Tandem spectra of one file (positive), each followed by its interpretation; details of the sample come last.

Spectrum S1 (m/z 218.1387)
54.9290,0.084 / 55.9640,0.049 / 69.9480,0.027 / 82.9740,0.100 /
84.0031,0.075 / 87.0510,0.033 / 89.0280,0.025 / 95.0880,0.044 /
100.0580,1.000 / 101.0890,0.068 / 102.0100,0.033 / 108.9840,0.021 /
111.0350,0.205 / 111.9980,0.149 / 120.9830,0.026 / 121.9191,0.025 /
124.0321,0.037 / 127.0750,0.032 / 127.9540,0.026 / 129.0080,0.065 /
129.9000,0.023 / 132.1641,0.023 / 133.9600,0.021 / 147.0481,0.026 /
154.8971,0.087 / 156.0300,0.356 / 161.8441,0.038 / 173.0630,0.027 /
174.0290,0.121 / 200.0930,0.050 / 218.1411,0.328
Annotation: Best ion formula, uncertain: C10H20NO4+. Much of the strong signal is not assigned to this ion. RT = 224 s

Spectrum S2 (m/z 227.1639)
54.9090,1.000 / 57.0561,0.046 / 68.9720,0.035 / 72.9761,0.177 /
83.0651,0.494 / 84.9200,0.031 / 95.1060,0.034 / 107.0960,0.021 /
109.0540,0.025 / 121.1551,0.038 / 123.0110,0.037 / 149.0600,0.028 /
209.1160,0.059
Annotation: Composition C13H23O3+; not identified further. This scan alone may not settle the call. Much of the strong signal is not assigned to this ion. RT = 224 s

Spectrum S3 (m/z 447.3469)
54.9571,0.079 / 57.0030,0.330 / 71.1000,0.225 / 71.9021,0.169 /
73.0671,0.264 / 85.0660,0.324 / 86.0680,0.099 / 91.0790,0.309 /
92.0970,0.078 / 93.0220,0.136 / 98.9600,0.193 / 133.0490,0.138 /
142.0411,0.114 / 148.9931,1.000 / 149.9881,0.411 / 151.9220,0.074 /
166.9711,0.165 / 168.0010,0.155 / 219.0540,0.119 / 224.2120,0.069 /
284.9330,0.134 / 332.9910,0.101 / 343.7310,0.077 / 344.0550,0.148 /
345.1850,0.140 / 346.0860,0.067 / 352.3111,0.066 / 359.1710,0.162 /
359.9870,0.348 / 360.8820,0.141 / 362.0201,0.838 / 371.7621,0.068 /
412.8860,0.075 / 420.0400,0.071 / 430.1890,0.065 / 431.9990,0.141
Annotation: Best ion formula, uncertain: C28H47O4+. Much of the strong signal is not assigned to this ion. RT = 224 s

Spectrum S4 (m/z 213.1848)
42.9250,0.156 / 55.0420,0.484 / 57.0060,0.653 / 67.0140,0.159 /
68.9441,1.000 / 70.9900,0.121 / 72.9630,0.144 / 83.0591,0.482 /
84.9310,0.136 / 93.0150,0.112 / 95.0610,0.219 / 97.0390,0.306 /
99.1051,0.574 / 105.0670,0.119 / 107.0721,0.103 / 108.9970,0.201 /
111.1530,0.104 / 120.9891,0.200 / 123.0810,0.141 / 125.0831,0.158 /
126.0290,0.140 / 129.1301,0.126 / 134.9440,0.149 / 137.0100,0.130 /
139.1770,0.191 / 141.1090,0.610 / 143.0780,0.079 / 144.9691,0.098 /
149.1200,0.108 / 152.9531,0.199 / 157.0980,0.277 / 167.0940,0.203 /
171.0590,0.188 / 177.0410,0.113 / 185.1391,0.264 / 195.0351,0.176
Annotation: Best ion formula, uncertain: C13H25O2+. Much of the strong signal is not assigned to this ion. RT = 224 s

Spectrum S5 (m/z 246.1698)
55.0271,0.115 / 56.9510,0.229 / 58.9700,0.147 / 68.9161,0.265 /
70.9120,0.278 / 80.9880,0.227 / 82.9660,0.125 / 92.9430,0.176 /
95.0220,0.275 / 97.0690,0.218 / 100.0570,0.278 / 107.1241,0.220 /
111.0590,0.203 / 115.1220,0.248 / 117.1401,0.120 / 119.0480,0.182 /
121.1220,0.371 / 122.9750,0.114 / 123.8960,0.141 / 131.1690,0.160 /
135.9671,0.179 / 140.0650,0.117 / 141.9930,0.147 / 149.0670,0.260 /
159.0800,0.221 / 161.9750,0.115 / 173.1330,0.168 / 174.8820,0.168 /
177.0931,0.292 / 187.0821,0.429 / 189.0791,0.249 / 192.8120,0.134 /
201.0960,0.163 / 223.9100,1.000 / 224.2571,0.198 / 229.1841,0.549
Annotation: Best ion formula, uncertain: C12H24NO4+. Much of the strong signal is not assigned to this ion. RT = 225 s

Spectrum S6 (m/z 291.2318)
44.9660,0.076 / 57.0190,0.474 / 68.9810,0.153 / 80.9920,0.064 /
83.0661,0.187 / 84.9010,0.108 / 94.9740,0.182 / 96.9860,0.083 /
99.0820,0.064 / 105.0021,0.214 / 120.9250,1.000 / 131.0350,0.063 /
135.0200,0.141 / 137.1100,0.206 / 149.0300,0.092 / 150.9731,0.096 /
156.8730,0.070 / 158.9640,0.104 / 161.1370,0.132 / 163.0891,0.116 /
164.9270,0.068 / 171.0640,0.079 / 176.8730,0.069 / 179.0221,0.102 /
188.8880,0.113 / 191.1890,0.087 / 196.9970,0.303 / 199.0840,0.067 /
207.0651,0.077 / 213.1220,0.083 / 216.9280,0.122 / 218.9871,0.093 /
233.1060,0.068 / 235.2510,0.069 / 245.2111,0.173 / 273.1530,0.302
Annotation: Best ion formula, uncertain: C19H31O2+. Much of the strong signal is not assigned to this ion. RT = 225 s

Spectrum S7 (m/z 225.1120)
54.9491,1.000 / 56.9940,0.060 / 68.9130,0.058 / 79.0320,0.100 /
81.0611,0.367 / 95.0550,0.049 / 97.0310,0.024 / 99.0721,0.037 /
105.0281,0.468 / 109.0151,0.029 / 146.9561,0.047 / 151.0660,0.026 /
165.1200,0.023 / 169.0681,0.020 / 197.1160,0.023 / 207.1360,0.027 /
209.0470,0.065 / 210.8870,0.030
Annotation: Composition C12H17O4+; not identified further. This scan alone may not settle the call. RT = 225 s

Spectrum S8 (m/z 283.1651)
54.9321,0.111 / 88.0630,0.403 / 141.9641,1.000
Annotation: Best ion formula, uncertain: C14H23N2O4+. This scan alone may not settle the call. Much of the strong signal is not assigned to this ion. RT = 225 s

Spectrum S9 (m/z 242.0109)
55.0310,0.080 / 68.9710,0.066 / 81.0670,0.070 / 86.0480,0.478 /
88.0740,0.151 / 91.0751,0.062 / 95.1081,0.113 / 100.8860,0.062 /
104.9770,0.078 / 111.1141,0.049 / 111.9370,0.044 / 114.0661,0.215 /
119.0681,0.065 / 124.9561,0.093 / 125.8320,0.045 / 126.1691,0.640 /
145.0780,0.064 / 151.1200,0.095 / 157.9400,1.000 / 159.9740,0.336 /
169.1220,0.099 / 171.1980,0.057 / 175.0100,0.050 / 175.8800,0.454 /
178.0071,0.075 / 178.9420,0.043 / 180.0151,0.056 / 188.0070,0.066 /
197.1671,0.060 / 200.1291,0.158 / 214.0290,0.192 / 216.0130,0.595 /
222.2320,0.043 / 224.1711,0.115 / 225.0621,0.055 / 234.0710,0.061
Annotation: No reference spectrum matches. No formula scored well. RT = 225 s

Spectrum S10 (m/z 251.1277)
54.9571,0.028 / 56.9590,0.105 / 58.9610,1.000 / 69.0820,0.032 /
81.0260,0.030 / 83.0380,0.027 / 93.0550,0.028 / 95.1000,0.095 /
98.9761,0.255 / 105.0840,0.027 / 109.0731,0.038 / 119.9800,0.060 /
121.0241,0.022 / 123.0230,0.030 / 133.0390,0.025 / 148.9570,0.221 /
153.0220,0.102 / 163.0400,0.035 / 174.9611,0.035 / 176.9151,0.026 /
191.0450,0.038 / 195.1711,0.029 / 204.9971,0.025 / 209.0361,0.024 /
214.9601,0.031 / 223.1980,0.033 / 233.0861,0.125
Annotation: Composition C14H19O4+; not identified further. This scan alone may not settle the call. Much of the strong signal is not assigned to this ion. RT = 225 s

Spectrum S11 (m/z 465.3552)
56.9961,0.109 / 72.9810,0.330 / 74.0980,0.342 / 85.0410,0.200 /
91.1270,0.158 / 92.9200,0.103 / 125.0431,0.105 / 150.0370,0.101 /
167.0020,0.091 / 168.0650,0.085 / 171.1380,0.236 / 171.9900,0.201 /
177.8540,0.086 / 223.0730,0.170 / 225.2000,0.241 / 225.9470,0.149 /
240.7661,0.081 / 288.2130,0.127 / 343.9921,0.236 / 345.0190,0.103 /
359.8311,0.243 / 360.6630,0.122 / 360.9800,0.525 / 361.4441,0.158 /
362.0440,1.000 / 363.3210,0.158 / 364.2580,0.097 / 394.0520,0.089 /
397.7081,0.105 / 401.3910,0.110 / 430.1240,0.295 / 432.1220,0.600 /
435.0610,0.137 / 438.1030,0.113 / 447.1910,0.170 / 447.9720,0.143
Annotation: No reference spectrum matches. No formula scored well. RT = 226 s

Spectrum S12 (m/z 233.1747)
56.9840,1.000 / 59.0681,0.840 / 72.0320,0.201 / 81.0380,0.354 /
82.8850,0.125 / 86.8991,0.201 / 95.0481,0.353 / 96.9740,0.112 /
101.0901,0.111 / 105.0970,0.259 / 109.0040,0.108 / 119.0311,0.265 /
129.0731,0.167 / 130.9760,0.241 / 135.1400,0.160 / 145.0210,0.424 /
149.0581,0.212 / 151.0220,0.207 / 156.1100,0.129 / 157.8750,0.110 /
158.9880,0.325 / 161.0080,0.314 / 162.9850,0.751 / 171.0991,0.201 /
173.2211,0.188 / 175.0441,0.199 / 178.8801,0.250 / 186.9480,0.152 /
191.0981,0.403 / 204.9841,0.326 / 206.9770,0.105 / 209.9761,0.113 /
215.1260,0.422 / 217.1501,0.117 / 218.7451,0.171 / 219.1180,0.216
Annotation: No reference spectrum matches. No formula scored well. RT = 226 s

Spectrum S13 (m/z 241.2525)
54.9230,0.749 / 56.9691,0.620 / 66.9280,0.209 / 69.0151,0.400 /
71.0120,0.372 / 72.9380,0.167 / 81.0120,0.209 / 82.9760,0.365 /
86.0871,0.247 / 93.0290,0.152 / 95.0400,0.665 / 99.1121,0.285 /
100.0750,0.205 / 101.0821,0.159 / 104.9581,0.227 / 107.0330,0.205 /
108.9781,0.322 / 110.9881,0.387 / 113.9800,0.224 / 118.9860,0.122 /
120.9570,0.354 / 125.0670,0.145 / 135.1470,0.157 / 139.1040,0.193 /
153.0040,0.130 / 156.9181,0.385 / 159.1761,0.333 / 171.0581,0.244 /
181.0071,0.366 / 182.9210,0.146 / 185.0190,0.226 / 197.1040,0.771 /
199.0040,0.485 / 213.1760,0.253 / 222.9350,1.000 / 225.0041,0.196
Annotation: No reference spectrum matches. No formula scored well. RT = 226 s

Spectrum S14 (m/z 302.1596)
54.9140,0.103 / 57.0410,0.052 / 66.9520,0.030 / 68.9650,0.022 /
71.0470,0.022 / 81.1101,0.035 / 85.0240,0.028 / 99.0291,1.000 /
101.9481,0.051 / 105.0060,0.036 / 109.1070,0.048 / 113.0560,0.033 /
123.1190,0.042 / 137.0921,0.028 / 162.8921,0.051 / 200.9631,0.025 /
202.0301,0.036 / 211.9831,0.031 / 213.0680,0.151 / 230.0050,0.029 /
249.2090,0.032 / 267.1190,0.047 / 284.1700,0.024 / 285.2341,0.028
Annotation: Composition C14H24NO6+; not identified further. This scan alone may not settle the call. RT = 227 s

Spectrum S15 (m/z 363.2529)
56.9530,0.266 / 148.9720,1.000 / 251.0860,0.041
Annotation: Composition C22H35O4+; not identified further. This scan alone may not settle the call. Much of the strong signal is not assigned to this ion. RT = 228 s

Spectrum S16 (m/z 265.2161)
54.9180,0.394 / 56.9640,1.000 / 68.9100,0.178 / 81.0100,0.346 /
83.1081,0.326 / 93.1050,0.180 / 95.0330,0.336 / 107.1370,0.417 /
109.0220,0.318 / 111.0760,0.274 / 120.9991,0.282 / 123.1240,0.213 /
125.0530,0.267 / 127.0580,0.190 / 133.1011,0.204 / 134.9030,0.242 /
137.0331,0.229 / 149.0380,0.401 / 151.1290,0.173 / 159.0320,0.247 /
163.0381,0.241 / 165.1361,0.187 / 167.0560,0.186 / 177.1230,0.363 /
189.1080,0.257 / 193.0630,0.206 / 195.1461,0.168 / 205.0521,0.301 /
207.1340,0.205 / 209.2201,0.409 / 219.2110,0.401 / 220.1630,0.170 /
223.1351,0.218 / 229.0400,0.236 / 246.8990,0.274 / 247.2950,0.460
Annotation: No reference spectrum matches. No formula scored well. Precursor loses CH2O2 to 219.2110. RT = 228 s

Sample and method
Species: Homo sapiens
Instrument: Orbitrap Eclipse
Study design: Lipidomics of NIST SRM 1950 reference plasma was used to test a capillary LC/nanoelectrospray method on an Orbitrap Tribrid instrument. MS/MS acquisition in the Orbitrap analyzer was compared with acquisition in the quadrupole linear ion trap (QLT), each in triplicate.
Method: MS/MS in quadrupole linear ion trap
Material: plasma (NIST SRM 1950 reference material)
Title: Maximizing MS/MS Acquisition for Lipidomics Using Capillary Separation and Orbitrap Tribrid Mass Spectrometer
Tags: lipidomics, nanoLC, tribrid instrument
Accession: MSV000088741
